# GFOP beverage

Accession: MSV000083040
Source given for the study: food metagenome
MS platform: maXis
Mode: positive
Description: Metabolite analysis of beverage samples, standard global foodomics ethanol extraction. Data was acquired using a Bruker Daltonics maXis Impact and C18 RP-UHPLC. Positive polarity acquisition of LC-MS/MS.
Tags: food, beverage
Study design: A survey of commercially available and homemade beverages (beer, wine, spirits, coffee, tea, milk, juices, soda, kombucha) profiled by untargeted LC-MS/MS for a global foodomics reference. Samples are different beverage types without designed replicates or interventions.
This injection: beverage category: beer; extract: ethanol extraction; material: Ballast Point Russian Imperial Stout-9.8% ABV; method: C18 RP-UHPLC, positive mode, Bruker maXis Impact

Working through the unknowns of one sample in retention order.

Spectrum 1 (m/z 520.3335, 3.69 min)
ions = [(86.097, 6), (89.060, 48, "C4H9O2+ (piece *CCOCCO)"), (110.073, 10), (120.080, 9), (131.072, 5), (133.086, 100, "C6H13O3+ (piece *CCOCCOCCO)"), (134.090, 11), (136.076, 9), (166.087, 5, "C9H12NO2+"), (177.112, 37, "C8H17O4+ (piece *CCOCCOCCOCCO)"), (202.083, 7), (221.136, 8), (294.148, 5), (309.189, 5), (503.306, 16, "C22H47O12+"), (504.307, 7), (517.226, 5), (518.248, 7)]
-> Likely undecaethylene glycol, OCCOCCOCCOCCOCCOCCOCCOCCOCCOCCOCCO (C22H46O12, [M+NH4]+). (p = 0.90).
Possible structures for C22H46O12 [M+NH4]+ (probability): undecaethylene glycol, OCCOCCOCCOCCOCCOCCOCCOCCOCCOCCOCCO 0.90; something else 0.10

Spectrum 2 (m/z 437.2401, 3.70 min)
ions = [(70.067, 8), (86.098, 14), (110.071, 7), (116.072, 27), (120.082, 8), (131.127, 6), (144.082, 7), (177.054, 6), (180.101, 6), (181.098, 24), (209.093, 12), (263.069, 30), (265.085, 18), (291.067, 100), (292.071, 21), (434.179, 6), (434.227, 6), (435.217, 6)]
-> Ion formula C21H33N4O6+; adduct and structure open. This scan alone may not settle the call. Some main peaks are unassigned, so the spectrum may be mixed.

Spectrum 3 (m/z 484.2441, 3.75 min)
ions = [(86.097, 21, "C5H12N+"), (110.072, 11, "C5H8N3+"), (120.080, 12), (145.028, 22, "C9H5O2+"), (156.078, 13, "C6H10N3O2+"), (157.134, 17, "C8H17N2O+"), (163.039, 40, "C9H7O3+"), (177.055, 100, "C10H9O3+"), (178.057, 15), (220.097, 38, "C12H14NO3+"), (234.113, 35, "C13H16NO3+"), (248.127, 11), (308.198, 33, "C16H26N3O3+"), (322.213, 60, "C17H28N3O3+"), (323.217, 16), (467.217, 53, "C26H31N2O6+"), (468.227, 15, "C26H32N2O6+•"), (484.245, 45, "precursor")]
-> Tentatively Caffeoyl,feruloyl-spermidine, COc1cc(C=CC(=O)NCCCCNCCCNC(=O)C=Cc2ccc(O)c(O)c2)ccc1O (C26H33N3O6, [M+H]+). This scan alone may not settle the call. (p = 0.51).
Possible structures for C26H33N3O6 [M+H]+ (probability): Caffeoyl,feruloyl-spermidine, COc1cc(C=CC(=O)NCCCCNCCCNC(=O)C=Cc2ccc(O)c(O)c2)ccc1O 0.51; something else 0.49

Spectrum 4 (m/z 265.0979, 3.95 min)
ions = [(149.013, 6), (167.058, 6), (177.116, 3), (185.071, 15, "C11H9N2O+"), (189.117, 4), (206.085, 78, "C14H10N2+•"), (207.090, 17), (208.098, 5), (209.109, 5, "C14H13N2+"), (219.091, 17), (220.095, 8), (223.088, 5, "C14H11N2O+"), (235.086, 8, "C15H11N2O+"), (247.086, 34, "C16H11N2O+"), (248.094, 8, "C16H12N2O+•"), (265.098, 100, "precursor")]
-> Likely Perlolyrine, OCc1ccc(-c2nccc3c2[nH]c2ccccc23)o1 (C16H12N2O2, [M+H]+). (p = 0.72).
Possible structures for C16H12N2O2 [M+H]+ (probability): Perlolyrine, OCc1ccc(-c2nccc3c2[nH]c2ccccc23)o1 0.72; something else 0.28

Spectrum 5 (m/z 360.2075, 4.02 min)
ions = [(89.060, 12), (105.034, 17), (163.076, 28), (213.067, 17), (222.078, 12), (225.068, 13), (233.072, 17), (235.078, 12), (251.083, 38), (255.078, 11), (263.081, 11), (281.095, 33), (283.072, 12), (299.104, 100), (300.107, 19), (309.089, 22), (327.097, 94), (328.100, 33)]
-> By mass alone: 89.060 C4H9O2+. No confident formula. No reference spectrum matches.

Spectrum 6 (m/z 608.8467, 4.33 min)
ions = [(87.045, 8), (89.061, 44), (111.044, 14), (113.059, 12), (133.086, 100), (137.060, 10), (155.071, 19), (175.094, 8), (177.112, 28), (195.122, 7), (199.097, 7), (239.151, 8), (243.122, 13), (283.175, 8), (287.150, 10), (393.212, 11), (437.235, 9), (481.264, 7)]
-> By mass alone: 155.071 C8H11O3+, 133.086 C6H13O3+, 111.044 C6H7O2+, 89.061 C4H9O2+, 87.045 C4H7O2+. Possible markers: 133.086 (polyethylene glycol unit), 89.061 (polyethylene glycol unit). No confident formula. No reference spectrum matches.

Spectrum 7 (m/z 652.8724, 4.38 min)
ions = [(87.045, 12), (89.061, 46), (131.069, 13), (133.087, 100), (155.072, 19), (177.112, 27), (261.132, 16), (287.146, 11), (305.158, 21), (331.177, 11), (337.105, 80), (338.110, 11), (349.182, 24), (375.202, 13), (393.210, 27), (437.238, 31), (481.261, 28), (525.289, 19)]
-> By mass alone: 133.087 C6H13O3+, 87.045 C4H7O2+. Possible markers: 133.087 (polyethylene glycol unit). No confident formula. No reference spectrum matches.

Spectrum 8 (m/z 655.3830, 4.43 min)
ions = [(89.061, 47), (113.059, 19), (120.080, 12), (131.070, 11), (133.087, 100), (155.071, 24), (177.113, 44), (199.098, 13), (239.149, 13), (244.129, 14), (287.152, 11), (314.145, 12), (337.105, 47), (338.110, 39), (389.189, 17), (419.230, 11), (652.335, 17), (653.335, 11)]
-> By mass alone: 155.071 C8H11O3+, 133.087 C6H13O3+. Possible markers: 133.087 (polyethylene glycol unit). No confident formula. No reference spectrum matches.

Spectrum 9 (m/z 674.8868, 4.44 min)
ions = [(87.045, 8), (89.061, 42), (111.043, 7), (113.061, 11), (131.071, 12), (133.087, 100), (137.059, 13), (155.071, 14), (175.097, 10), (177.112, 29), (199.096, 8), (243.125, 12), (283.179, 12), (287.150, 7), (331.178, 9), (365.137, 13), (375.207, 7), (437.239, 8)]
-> By mass alone: 155.071 C8H11O3+, 133.087 C6H13O3+, 131.071 C6H11O3+, 113.061 C6H9O2+, 89.061 C4H9O2+. Possible markers: 133.087 (polyethylene glycol unit), 89.061 (polyethylene glycol unit). No confident formula. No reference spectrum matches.

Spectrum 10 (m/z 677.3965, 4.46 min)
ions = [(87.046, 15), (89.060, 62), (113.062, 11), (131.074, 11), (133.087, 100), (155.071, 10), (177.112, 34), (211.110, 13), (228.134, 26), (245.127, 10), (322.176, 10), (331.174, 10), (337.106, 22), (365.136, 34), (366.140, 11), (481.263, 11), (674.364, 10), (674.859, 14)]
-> By mass alone: 155.071 C8H11O3+, 133.087 C6H13O3+, 89.060 C4H9O2+. Possible markers: 133.087 (polyethylene glycol unit), 89.060 (polyethylene glycol unit). No confident formula. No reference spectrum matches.

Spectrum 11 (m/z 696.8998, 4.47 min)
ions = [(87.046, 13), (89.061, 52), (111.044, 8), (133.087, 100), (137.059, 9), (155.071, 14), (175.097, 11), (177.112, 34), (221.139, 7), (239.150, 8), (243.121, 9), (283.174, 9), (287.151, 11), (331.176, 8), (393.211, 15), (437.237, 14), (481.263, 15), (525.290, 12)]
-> By mass alone: 155.071 C8H11O3+, 133.087 C6H13O3+, 111.044 C6H7O2+, 89.061 C4H9O2+. Possible markers: 133.087 (polyethylene glycol unit), 89.061 (polyethylene glycol unit). No confident formula. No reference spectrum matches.

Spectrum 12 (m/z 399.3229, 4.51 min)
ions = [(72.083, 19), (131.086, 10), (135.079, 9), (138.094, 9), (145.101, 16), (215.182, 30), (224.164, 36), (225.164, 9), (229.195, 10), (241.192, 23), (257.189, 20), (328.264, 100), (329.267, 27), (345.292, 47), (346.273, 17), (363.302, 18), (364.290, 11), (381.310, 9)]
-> Mass differences fit 2 H2O to 363.302, 3 H2O to 345.292. Candidate ion formulas, none certain: C22H43N2O4+, score 0.84. The first would be C22H42N2O4 as [M+H]+. If C22H43N2O4+: peaks explained: 363.302 C22H39N2O2+, 345.292 C22H37N2O+, 328.264 C22H34NO+, 241.192 C13H25N2O2+, 224.164 C13H22NO2+, 145.101 C11H13+, 131.086 C10H11+. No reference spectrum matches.

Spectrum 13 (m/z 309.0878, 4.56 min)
ions = [(205.076, 5, "C14H9N2+"), (206.084, 21, "C14H10N2+•"), (207.092, 9, "C14H11N2+"), (235.087, 9, "C15H11N2O+"), (263.082, 100, "C16H11N2O2+"), (264.086, 17), (281.093, 12, "C16H13N2O3+"), (309.087, 6, "precursor")]
-> Likely Flazin, O=C(O)c1cc2c([nH]c3ccccc32)c(-c2ccc(CO)o2)n1 (C17H12N2O4, [M+H]+). (p = 0.81).
Possible structures for C17H12N2O4 [M+H]+ (probability): Flazin, O=C(O)c1cc2c([nH]c3ccccc32)c(-c2ccc(CO)o2)n1 0.81; something else 0.19

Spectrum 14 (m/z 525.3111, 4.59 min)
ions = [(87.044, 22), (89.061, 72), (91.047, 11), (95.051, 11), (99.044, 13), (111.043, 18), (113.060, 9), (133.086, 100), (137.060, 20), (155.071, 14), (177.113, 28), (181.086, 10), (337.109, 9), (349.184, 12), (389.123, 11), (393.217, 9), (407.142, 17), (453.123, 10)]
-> By mass alone: 155.071 C8H11O3+, 133.086 C6H13O3+, 113.060 C6H9O2+, 99.044 C5H7O2+, 89.061 C4H9O2+, 87.044 C4H7O2+. Possible markers: 133.086 (polyethylene glycol unit), 89.061 (polyethylene glycol unit). No confident formula. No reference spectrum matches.

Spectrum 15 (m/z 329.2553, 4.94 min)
ions = [(105.036, 26), (116.071, 13, "C5H10NO2+"), (130.099, 5), (149.060, 100, "C9H9O2+"), (158.094, 17, "C6H12N3O2+"), (175.121, 17), (270.205, 11), (312.228, 5, "C16H30N3O3+"), (329.255, 22, "precursor")]
-> C16H33N4O3+; most likely C16H32N4O3 as [M+H]+. No structure assigned. This scan alone may not settle the call. (p = 0.87).
Possible structures for C16H32N4O3 [M+H]+ (probability): C10:0 N-Acyl Arginine, CCCCCCCCCC(=O)NC(CCCNC(=N)N)C(=O)O (in silico) 0.11; something else 0.89

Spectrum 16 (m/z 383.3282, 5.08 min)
ions = [(72.082, 29), (105.070, 14, "C8H9+"), (119.086, 15, "C9H11+"), (121.100, 10), (133.103, 11), (139.111, 12, "C9H15O+"), (175.149, 15, "C13H19+"), (217.195, 19), (241.194, 14), (259.206, 12), (264.086, 15), (330.279, 100, "C22H36NO+"), (331.285, 24), (347.307, 53, "C22H39N2O+"), (348.291, 59, "C22H38NO2+"), (349.292, 12), (365.315, 46), (366.320, 11)]
-> C22H43N2O3+; most likely C22H42N2O3 as [M+H]+. No structure assigned. This scan alone may not settle the call. (p = 0.89)

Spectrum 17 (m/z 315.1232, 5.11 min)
ions = [(105.034, 46, "C7H5O+"), (106.037, 5), (120.081, 5), (149.060, 100, "C9H9O2+"), (150.062, 10)]
-> [M+H]+ of C18H18O5; probably Diethylene glycol dibenzoate, O=C(OCCOCCOC(=O)c1ccccc1)c1ccccc1 or a near isomer. (p = 0.89).
Possible structures for C18H18O5 [M+H]+ (probability): Diethylene glycol dibenzoate, O=C(OCCOCCOC(=O)c1ccccc1)c1ccccc1 0.42; something else 0.58

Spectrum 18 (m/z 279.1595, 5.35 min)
ions = [(127.040, 4, "C6H7O3+"), (131.086, 4, "C10H11+"), (137.023, 5, "C7H5O3+"), (151.075, 5, "C9H11O2+"), (155.034, 100, "C7H7O4+"), (156.038, 8), (163.075, 5, "C10H11O2+"), (177.092, 5, "C11H13O2+"), (205.087, 24, "C12H13O3+"), (211.095, 11)]
-> Tentatively CC(C)=CCC1=C(O)C(O)(CC=C(C)C)C(=O)CC1=O (C16H22O4, [M+H]+). (p = 0.52).
Possible structures for C16H22O4 [M+H]+ (probability): CC(C)=CCC1=C(O)C(O)(CC=C(C)C)C(=O)CC1=O 0.52; something else 0.48

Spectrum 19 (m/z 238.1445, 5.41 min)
ions = [(109.065, 6, "C7H9O+"), (136.112, 34, "C9H14N+"), (137.099, 5), (148.075, 16, "C9H10NO+"), (149.085, 4), (150.128, 6, "C10H16N+"), (178.123, 100, "C11H16NO+"), (179.125, 6), (238.145, 7, "precursor")]
-> C13H20NO3+; most likely C13H19NO3 as [M+H]+. No structure assigned. (p = 0.86)

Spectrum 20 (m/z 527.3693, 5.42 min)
ions = [(150.092, 18, "C9H12NO+"), (175.150, 15), (180.104, 4), (259.207, 6, "C18H27O+"), (330.280, 14, "C22H36NO+"), (347.312, 4), (359.306, 5, "C23H39N2O+"), (425.317, 100, "C27H41N2O2+"), (426.321, 37), (427.332, 6, "C27H43N2O2+"), (437.322, 15, "C21H45N2O7+"), (455.328, 19, "C28H43N2O3+"), (456.331, 6), (473.337, 6), (491.350, 11, "C28H47N2O5+"), (492.355, 5), (509.359, 11, "C28H49N2O6+"), (510.362, 5)]
-> C28H51N2O7+; most likely C28H50N2O7 as [M+H]+. No structure assigned. (p = 0.85)

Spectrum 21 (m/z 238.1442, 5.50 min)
ions = [(108.082, 5, "C7H10N+"), (119.086, 10, "C9H11+"), (135.104, 4), (136.111, 23), (137.100, 5), (148.075, 17, "C9H10NO+"), (149.079, 5), (178.123, 100, "C11H16NO+"), (179.128, 5)]
-> C13H20NO3+; most likely C13H19NO3 as [M+H]+. No structure assigned. (p = 0.85)

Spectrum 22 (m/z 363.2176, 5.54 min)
ions = [(72.082, 12), (105.035, 20), (119.085, 13, "C9H11+"), (133.102, 32, "C10H13+"), (163.078, 14), (171.117, 21, "C13H15+"), (175.149, 33, "C13H19+"), (217.123, 18, "C14H17O2+"), (217.195, 34, "C16H25+"), (221.082, 21, "C12H13O4+"), (239.092, 16, "C12H15O5+"), (259.133, 12, "C16H19O3+"), (259.206, 15, "C18H27O+"), (277.142, 17), (330.279, 100), (331.281, 22), (345.207, 23, "C21H29O4+"), (347.306, 30)]
-> C21H31O5+; most likely C21H30O5 as [M+H]+. No structure assigned. (p = 0.78).
Possible structures for C21H30O5 [M+H]+ (probability): 17,21-dihydroxy-5beta-pregnane-3,11,20-trione, CC12CCC(=O)CC1CCC1C2C(=O)CC2(C)C1CCC2(O)C(=O)CO 0.22; 5beta-Dihydroaldosterone, CC12CCC(=O)CC1CCC1C2C(O)CC2(C=O)C(C(=O)CO)CCC12 0.06; something else 0.72

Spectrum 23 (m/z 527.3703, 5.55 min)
ions = [(150.091, 23, "C9H12NO+"), (167.120, 5), (168.102, 9, "C9H14NO2+"), (175.148, 19, "C13H19+"), (180.102, 4, "C10H14NO2+"), (259.205, 7), (330.280, 16, "C22H36NO+"), (425.317, 100, "C27H41N2O2+"), (426.320, 35), (427.323, 7), (437.317, 9, "C28H41N2O2+"), (455.327, 22, "C28H43N2O3+"), (456.329, 7), (473.339, 6, "C28H45N2O4+"), (491.345, 12), (492.350, 5), (509.358, 13, "C28H49N2O6+")]
-> C28H51N2O7+; most likely C28H50N2O7 as [M+H]+. No structure assigned. (p = 0.85)

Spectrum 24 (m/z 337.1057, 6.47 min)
ions = [(133.066, 4, "C9H9O+"), (165.018, 100, "C8H5O4+"), (183.029, 15, "C8H7O5+"), (285.075, 10), (337.104, 16, "precursor")]
-> Likely Diethylene glycol dibenzoate, O=C(OCCOCCOC(=O)c1ccccc1)c1ccccc1 (C18H18O5, [M+Na]+). This ion alone may not settle the call. (p = 0.71)

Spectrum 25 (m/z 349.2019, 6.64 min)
ions = [(149.132, 22, "C11H17+"), (159.081, 21, "C11H11O+"), (173.133, 39, "C13H17+"), (177.054, 22), (195.065, 27, "C10H11O4+"), (201.128, 100, "C14H17O+"), (207.066, 26, "C11H11O4+"), (213.075, 21), (219.139, 19, "C14H19O2+"), (225.077, 25, "C11H13O5+"), (225.128, 22), (253.122, 20, "C17H17O2+"), (257.117, 25), (261.148, 23, "C16H21O3+"), (271.133, 21, "C17H19O3+"), (295.169, 36, "C20H23O2+"), (313.180, 75, "C20H25O3+"), (331.190, 20, "C20H27O4+")]
-> Tentatively Isocohumulone, CC(C)=CCC(=O)C1(O)C(O)=C(C(=O)C(C)C)C(=O)C1CC=C(C)C (C20H28O5, [M+H]+). (p = 0.55).
Possible structures for C20H28O5 [M+H]+ (probability): Isocohumulone, CC(C)=CCC(=O)C1(O)C(O)=C(C(=O)C(C)C)C(=O)C1CC=C(C)C 0.55; CC(C)=CCC12CC(C(C)(C)O)C(C(=O)C(C(=O)C(C)C)=C1O)C2=O 0.08; something else 0.37
